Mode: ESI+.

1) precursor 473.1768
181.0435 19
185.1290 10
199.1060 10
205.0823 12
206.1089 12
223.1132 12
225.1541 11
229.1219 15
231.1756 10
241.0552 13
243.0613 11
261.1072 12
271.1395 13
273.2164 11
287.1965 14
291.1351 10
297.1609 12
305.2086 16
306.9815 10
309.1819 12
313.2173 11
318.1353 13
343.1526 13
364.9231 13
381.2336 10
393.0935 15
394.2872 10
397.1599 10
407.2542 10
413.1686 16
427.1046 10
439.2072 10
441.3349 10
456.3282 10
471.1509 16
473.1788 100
Best ion formula, uncertain: C23H30NaO9+. A better scan would help confirm this. Eluted at 4.7 min.

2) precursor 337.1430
179.0389 4
183.0410 2
191.0360 9
191.0683 8
192.0201 4
193.0458 7
201.0525 10
202.0636 6
205.0456 3
205.0947 3
206.0879 2
215.0663 7
216.0751 1
218.0566 4
223.1040 2
233.0809 100 C13H13O4+
234.0844 23
235.0626 19
235.1833 1
236.0752 2
236.9806 1
246.1078 3
251.0370 2
251.0867 4
253.0745 2
253.1931 2
256.2618 8
257.2625 3
279.0720 6
295.1272 6
296.9472 3
297.1168 2
311.1198 2
316.8982 4
319.1921 2
C21H21O4+; most likely C21H20O4 as [M+H]+. No structure assigned. (p = 0.85). Eluted at 5.9 min.

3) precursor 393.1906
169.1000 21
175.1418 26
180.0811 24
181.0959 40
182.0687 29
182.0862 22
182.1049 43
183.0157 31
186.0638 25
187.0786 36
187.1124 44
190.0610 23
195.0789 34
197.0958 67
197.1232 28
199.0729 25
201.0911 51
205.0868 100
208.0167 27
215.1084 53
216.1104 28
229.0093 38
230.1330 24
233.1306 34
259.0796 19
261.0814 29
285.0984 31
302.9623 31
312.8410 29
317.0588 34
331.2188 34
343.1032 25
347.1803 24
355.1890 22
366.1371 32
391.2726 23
Composition C21H29O7+; not identified further. Some main peaks are unassigned, so the spectrum may be mixed. Eluted at 5.5 min.

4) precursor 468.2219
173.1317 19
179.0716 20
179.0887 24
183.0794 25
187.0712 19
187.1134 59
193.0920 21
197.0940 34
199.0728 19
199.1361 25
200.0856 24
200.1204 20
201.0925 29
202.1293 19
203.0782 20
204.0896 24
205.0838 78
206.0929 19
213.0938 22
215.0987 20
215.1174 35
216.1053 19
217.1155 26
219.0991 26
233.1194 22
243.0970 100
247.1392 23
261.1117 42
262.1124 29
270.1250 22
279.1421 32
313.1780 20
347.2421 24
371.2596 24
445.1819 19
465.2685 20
Best ion formula, uncertain: C23H34NO9+. A better scan would help confirm this. Eluted at 4.8 min.

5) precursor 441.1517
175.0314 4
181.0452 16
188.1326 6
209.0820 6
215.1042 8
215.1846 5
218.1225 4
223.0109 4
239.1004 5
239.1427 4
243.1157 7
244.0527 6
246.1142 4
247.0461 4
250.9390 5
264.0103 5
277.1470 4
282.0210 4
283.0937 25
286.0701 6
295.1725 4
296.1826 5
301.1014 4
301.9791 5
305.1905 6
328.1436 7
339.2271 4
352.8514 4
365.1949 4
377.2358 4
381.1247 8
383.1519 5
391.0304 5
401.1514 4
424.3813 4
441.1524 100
Composition C22H26NaO8+; not identified further. This ion alone may not settle the call. Eluted at 4.6 min.

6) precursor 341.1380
177.0287 5
177.0555 4
178.0143 2
179.0665 3
191.0686 7
195.0712 3
197.0829 5
201.0526 7
211.0612 3
215.8106 2
217.1548 2
219.0654 100 C12H11O4+
220.0687 15
221.0712 3
235.1128 2
237.0727 15
240.0191 2
240.8571 2
241.1268 4
245.1053 2
257.0802 4
260.9301 3
262.1230 4
268.0737 2
269.0818 9 C16H13O4+
281.1186 2
284.2330 4
306.0780 4
307.0959 5 C19H15O4+
309.0800 4
321.1121 4
323.1305 14
323.2439 2
324.1264 3
335.1892 3
C20H21O5+; most likely C20H20O5 as [M+H]+. No structure assigned. (p = 0.80). Eluted at 5.7 min.

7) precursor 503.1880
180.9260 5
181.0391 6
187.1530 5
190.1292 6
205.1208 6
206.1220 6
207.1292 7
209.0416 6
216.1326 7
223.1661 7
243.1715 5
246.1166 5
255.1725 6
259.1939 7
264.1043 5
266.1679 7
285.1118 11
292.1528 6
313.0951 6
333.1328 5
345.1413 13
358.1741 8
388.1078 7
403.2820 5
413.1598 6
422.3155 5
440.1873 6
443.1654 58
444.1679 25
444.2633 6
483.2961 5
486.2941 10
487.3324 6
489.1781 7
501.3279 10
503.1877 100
Best ion formula, uncertain: C24H32NaO10+. A better scan would help confirm this. Eluted at 4.7 min.

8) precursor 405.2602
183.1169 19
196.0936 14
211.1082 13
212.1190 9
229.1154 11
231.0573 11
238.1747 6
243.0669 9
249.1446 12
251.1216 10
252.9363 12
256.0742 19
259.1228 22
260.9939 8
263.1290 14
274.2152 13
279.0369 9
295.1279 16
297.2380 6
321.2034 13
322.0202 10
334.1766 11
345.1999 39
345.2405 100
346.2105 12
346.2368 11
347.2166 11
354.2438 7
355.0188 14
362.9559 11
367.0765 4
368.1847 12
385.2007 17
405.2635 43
Best ion formula, uncertain: C22H38NaO5+. Eluted at 5.2 min.

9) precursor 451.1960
165.0689 9 C13H9+
169.1008 15 C13H13+
173.0961 14 C12H13O+
179.0741 13
179.1630 8
181.0608 16
182.0702 32
183.0776 11
184.0819 17
185.1153 8
187.0750 24 C12H11O2+
187.1102 23
188.1148 10
189.0586 8
197.0954 50 C14H13O+
198.0988 17
199.1124 13 C14H15O+
200.0838 7
201.0907 26 C13H13O2+
201.1216 9
205.0848 55 C12H13O3+
207.0894 13
215.1060 100 C14H15O2+
216.1124 13
217.0818 7
219.1009 9 C13H15O3+
221.0812 13 C12H13O4+
225.0927 36
227.1122 7 C8H19O7+
229.1228 20 C15H17O2+
243.1040 36
244.1039 22
257.1133 9
261.1093 24
262.1115 8
447.0892 7
Composition C23H31O9+; not identified further. A better scan would help confirm this. (p = 0.90). Eluted at 5.1 min.

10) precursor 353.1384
176.0083 39
176.0475 6
177.0125 13
179.0368 6
189.0164 4
189.1258 3
191.0343 100 C10H7O4+
192.0365 8
193.0367 4
194.0202 10
195.1414 4
202.0888 3
203.0429 8
207.0854 4
209.0190 3
209.0477 14
210.1555 3
211.0248 3
212.0677 4
221.0764 4
231.1372 3
243.1403 3
249.0803 5
253.0883 3
253.9166 4
262.0579 3
274.2348 5
277.8681 4
279.0717 3
280.0728 14 C17H12O4+•
284.2042 3
291.2308 4
301.2098 4
319.1929 3
349.2102 5
351.2119 3
Best ion formula, uncertain: C21H21O5+. This ion alone may not settle the call. (p = 0.66). Eluted at 6.0 min.

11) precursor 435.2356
173.0936 1
177.0198 2
187.1462 1
193.1205 5 C10H18NaO2+
194.1258 1
197.0995 1
209.1166 1
232.1411 1
248.1104 1
265.1443 9 C15H21O4+
266.1389 2
281.1399 2
286.2033 1
295.1280 2
304.0461 2
321.2086 1
329.2065 2
329.2449 1
330.2261 1
345.2119 1
347.2211 1
357.9828 1
375.2136 100 C20H32NaO5+
376.2172 26
377.2184 2
380.2115 1
435.2360 41 precursor
C22H36NaO7+; most likely C22H36O7 as [M+Na]+. No structure assigned. (p = 0.71). Eluted at 5.1 min.

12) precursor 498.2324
189.1542 11
199.1111 100 C14H15O+
200.1186 18 C14H16O+•
201.1326 17
213.0964 12 C7H17O7+
213.1323 12
217.1228 36 C14H17O2+
227.1069 41 C15H15O2+
228.1120 15
232.0886 13 C17H12O+•
245.1185 26 C18H15N+•
253.1897 11
255.1715 13
275.2090 17
281.2037 11
283.1055 18 C13H17NO6+•
286.1515 11
294.1346 20 C15H20NO5+
296.9842 14
310.1966 12
334.1616 13
365.2574 14 C21H35NO4+•
377.4600 11
381.2505 11 C21H35NO5+•
389.2035 12 C18H31NO8+•
406.1768 22
408.1805 18 C24H26NO5+
411.1902 14 C20H29NO8+•
415.2979 19
419.0242 14
424.1112 11
433.1815 16
438.2393 13
443.1736 13
448.2721 13
496.3184 24
Best ion formula, uncertain: C24H36NO10+. Class: Prenol lipids. (p = 0.81). Eluted at 4.4 min.

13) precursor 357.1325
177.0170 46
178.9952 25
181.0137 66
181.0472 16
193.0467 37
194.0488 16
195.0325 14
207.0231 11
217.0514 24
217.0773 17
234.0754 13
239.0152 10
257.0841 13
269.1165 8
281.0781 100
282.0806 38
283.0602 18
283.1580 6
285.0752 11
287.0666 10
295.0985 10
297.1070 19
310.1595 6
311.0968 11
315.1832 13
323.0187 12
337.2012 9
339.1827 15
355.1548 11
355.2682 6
Best ion formula, uncertain: C20H21O6+. A better scan would help confirm this. Some main peaks are unassigned, so the spectrum may be mixed. Eluted at 4.8 min.

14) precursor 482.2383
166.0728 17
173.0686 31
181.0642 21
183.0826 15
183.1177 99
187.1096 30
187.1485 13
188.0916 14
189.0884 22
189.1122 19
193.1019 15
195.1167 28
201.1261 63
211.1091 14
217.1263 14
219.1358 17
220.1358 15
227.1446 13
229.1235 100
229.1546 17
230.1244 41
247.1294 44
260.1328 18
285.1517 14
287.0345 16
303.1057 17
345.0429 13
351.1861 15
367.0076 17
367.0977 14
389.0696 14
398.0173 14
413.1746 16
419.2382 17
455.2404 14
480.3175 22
Composition C24H36NO9+; not identified further. This ion alone may not settle the call. Eluted at 4.9 min.

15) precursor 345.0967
314.0420 2
315.0494 5 C16H11O7+
329.0644 6 C17H13O7+
330.0735 100 C17H14O7+•
331.0771 18
332.0763 4
345.0953 23 precursor
[M+H]+ of C18H16O7; probably Eupatilin, COc1ccc(-c2cc(=O)c3c(O)c(OC)c(O)cc3o2)cc1OC or a near isomer. Class: Flavonoids. (p = 0.77). Eluted at 5.0 min.
Chance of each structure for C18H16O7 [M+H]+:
Eupatilin, COc1ccc(-c2cc(=O)c3c(O)c(OC)c(O)cc3o2)cc1OC (0.32)
Cirsilineol, COc1cc(-c2cc(=O)c3c(O)c(OC)c(OC)cc3o2)ccc1O (0.04)
none of these (0.64)

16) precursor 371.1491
176.8949 8
179.0337 17 C9H7O4+
180.0423 58 C9H8O4+•
181.0532 7
184.9392 7
189.0551 9 C11H9O3+
191.0673 12
193.0490 18 C10H9O4+
207.0660 100 C11H11O4+
207.1796 9
208.0662 7
209.0417 9
217.0789 8
219.0632 13
221.0815 6 C12H13O4+
231.0656 8 C13H11O4+
234.0835 9
236.0595 9
237.0864 11
241.0803 7
249.0725 8
263.2035 7
265.0840 12
266.0914 24
267.0976 10
268.0666 11
271.1313 7 C17H19O3+
283.0952 86 C17H15O4+
284.1045 36 C17H16O4+•
285.1089 9
285.9206 6
296.0699 6
324.1376 7
337.2008 15
358.1570 7
369.1618 11
Best ion formula, uncertain: C21H23O6+. (p = 0.81). Eluted at 6.2 min.

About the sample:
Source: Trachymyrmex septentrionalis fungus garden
Mass spectrometer: maXis
Run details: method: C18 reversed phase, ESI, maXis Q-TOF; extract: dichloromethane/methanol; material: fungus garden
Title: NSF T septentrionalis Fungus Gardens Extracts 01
